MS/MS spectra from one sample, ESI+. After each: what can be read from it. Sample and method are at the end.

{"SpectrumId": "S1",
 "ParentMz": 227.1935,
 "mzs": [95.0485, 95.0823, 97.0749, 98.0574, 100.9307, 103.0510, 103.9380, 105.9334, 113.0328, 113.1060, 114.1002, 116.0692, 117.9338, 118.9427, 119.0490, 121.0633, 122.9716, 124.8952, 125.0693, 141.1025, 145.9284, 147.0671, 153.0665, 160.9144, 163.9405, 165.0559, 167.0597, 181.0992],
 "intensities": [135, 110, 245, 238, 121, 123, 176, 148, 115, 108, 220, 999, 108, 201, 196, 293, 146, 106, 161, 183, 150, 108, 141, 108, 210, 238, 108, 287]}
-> Unknown. RT = 1.8 min

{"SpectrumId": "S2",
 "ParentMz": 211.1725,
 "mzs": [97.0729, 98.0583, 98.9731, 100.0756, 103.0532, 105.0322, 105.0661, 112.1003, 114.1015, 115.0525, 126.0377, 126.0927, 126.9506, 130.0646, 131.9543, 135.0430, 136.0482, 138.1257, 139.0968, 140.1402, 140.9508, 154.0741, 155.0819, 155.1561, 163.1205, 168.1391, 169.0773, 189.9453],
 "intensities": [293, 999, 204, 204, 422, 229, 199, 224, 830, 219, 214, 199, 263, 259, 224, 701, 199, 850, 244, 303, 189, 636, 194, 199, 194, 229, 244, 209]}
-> Unassigned. RT = 2.8 min

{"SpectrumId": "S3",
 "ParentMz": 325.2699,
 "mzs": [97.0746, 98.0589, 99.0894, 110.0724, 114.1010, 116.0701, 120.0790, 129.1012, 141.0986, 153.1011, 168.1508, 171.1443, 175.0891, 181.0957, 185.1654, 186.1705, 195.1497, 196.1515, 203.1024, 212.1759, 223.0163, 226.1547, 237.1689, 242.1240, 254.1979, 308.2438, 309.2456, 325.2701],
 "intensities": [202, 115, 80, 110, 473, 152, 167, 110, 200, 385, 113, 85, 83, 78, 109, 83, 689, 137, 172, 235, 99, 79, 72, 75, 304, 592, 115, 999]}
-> Losses from the precursor: NH3 to 308.2438. By mass alone: 116.0701 C5H10NO2+, 99.0894 C5H11N2+. RT = 3.5 min

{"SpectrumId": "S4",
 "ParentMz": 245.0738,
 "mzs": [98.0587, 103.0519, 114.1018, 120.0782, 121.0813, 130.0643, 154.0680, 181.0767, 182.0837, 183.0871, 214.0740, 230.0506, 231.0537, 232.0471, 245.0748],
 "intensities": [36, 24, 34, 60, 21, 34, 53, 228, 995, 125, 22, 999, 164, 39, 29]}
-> Candidate ion formulas, none certain: C13H13N2OS+ 0.77. Top candidate: [M+H]+ of C13H12N2OS. RT = 3.7 min

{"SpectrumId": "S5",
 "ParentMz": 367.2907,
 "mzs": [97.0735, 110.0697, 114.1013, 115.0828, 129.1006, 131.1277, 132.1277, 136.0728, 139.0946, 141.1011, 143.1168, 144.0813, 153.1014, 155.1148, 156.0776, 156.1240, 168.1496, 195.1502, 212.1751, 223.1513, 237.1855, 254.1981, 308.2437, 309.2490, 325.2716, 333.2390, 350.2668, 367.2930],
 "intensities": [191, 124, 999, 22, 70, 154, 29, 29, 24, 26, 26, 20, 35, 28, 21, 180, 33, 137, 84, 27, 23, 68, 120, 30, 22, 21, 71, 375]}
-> Candidate ion formulas, none certain: C21H39N2O3+ 0.56. Top candidate: [M+H]+ of C21H38N2O3. If C21H39N2O3+: assigned ions: 350.2668 C21H36NO3+, 97.0735 C5H9N2+. RT = 3.8 min

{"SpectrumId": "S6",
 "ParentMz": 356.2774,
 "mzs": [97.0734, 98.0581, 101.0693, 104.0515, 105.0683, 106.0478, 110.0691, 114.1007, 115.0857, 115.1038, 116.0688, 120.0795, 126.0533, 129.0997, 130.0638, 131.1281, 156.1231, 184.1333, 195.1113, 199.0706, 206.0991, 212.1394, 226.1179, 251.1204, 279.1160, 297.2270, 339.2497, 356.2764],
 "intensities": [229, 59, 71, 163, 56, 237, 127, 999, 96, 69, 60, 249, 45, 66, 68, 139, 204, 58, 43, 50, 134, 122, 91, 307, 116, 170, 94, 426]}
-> By mass alone: 131.1281 C5H15N4+, 115.0857 C5H11N2O+, 106.0478 C3H8NO3+. RT = 3.8 min

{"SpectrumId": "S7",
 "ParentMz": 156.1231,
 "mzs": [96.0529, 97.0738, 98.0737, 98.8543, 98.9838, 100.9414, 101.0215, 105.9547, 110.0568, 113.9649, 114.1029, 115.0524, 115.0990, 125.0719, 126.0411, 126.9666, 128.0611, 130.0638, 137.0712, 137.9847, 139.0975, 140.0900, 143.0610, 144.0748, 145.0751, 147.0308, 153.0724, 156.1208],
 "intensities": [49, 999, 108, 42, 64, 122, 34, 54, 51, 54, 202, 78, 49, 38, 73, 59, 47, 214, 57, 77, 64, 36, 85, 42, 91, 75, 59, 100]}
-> Not annotated. RT = 3.9 min

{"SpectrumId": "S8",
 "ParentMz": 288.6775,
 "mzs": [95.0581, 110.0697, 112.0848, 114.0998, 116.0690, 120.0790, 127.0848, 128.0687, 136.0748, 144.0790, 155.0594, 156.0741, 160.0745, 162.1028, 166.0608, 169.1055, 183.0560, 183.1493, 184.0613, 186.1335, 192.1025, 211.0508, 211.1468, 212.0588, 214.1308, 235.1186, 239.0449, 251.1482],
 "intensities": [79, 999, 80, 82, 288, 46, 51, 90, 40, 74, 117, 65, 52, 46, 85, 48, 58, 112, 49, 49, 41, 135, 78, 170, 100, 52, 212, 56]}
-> Unassigned. RT = 4.0 min

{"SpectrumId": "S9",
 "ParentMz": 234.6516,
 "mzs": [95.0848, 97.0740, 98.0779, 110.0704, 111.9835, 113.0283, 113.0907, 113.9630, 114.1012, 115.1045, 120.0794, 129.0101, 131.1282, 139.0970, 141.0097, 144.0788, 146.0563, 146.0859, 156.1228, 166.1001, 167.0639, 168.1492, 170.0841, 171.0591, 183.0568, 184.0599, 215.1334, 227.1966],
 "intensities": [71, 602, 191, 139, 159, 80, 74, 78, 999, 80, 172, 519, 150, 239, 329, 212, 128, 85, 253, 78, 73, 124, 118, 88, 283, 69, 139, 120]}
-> No confident match or formula. RT = 4.0 min

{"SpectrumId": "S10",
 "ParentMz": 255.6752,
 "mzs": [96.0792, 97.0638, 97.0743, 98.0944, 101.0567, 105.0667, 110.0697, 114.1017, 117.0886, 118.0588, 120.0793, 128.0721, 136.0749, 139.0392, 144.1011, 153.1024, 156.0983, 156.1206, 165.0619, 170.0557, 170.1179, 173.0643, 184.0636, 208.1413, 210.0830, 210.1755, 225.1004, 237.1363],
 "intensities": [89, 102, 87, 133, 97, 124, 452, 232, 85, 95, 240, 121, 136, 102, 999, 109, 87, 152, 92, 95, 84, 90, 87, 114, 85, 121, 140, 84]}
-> No confident match or formula. RT = 4.0 min

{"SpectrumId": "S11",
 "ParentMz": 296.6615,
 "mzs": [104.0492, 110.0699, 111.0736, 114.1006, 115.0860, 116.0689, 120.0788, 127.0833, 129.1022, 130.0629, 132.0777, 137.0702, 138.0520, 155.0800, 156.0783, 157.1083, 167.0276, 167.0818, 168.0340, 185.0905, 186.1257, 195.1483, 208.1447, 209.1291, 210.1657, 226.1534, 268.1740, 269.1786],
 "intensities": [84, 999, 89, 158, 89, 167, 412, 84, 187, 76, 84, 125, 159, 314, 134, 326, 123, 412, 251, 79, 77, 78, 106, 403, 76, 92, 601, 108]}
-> Not annotated. RT = 4.3 min

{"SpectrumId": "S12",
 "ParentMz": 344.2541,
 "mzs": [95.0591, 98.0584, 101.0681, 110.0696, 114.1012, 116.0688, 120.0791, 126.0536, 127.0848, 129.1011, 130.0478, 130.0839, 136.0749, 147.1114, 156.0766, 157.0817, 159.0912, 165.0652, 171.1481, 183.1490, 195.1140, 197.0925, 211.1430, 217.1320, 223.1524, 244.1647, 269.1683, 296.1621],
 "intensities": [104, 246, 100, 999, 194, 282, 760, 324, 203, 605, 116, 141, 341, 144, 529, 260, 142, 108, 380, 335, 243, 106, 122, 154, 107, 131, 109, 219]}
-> By mass alone: 116.0688 C5H10NO2+. Candidate ion formulas, none certain: C17H34N3O4+ 0.19. RT = 4.3 min

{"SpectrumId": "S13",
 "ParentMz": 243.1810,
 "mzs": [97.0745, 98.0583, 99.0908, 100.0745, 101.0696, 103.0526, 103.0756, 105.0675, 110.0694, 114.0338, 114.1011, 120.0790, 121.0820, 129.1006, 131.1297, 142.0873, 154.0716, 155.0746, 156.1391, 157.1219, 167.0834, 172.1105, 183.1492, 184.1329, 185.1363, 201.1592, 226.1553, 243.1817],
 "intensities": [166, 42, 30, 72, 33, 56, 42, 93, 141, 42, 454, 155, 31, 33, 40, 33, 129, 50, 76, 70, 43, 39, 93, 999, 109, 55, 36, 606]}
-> Candidate ion formulas, none certain: C11H23N4O2+ 0.89. Top candidate: [M+H]+ of C11H22N4O2. If C11H23N4O2+: assigned ions: 184.1329 C10H18NO2+, 114.1011 C5H12N3+. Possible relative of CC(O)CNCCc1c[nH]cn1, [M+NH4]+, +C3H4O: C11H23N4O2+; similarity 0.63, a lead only. RT = 4.3 min

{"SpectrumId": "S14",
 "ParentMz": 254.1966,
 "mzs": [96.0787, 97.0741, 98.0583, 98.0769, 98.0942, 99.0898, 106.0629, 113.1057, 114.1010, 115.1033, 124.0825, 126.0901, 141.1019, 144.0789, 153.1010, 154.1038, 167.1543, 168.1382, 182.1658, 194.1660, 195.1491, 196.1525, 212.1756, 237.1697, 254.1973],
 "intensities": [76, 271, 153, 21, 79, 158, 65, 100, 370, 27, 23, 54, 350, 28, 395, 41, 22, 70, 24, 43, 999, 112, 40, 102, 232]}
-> Losses from the precursor: NH3 to 237.1697. By mass alone: 113.1057 C6H13N2+, 99.0898 C5H11N2+. Candidate ion formulas, none certain: C12H24N5O+ 0.49. RT = 4.4 min

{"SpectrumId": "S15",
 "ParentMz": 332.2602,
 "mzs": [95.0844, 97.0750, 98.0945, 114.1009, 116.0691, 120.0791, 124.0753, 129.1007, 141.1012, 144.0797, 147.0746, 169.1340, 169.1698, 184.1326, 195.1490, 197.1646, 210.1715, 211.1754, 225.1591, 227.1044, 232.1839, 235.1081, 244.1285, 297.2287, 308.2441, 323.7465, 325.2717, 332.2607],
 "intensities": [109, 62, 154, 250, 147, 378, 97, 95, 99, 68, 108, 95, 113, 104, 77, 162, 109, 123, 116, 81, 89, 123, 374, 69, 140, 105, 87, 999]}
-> By mass alone: 169.1698 C10H21N2+, 116.0691 C5H10NO2+, 98.0945 C6H12N+. RT = 5.2 min

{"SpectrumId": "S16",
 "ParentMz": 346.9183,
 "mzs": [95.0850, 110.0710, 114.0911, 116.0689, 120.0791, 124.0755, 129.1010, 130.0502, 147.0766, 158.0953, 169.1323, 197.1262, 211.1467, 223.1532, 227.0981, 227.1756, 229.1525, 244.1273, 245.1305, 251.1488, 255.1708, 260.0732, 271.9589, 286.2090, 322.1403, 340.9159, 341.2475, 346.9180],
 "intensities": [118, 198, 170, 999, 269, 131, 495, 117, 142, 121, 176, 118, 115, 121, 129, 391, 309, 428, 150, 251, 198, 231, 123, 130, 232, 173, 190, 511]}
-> By mass alone: 116.0689 C5H10NO2+, 95.0850 C7H11+. RT = 5.3 min

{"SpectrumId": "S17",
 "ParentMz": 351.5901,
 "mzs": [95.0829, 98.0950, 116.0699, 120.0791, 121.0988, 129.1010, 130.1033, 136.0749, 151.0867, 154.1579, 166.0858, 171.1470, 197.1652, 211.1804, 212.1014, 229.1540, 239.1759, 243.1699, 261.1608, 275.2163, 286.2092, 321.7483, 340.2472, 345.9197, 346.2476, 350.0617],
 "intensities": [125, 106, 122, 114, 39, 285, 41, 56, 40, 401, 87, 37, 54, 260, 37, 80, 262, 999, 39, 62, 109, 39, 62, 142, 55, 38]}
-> By mass alone: 116.0699 C5H10NO2+, 98.0950 C6H12N+. RT = 5.6 min

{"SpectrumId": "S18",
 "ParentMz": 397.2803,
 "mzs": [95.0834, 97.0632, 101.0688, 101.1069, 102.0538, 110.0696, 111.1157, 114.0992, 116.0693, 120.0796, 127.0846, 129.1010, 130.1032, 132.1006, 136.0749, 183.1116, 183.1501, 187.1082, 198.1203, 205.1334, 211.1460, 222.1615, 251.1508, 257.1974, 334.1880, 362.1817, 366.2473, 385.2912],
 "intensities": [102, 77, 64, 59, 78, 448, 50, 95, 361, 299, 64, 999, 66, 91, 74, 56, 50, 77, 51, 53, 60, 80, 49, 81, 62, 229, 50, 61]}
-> By mass alone: 116.0693 C5H10NO2+, 102.0538 C4H8NO2+, 101.0688 C4H9N2O+. RT = 6.2 min

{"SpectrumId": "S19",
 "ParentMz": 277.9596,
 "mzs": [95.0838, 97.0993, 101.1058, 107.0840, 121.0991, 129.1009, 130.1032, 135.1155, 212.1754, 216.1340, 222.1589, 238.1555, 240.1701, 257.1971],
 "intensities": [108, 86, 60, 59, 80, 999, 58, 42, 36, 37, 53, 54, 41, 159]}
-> Unknown. RT = 6.2 min

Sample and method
Species: Xenorhabdus
Mass spectrometer: impact
Preparation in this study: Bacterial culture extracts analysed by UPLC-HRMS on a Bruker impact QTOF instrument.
Title: Xenorhabdus Photorhabdus GoetheUni
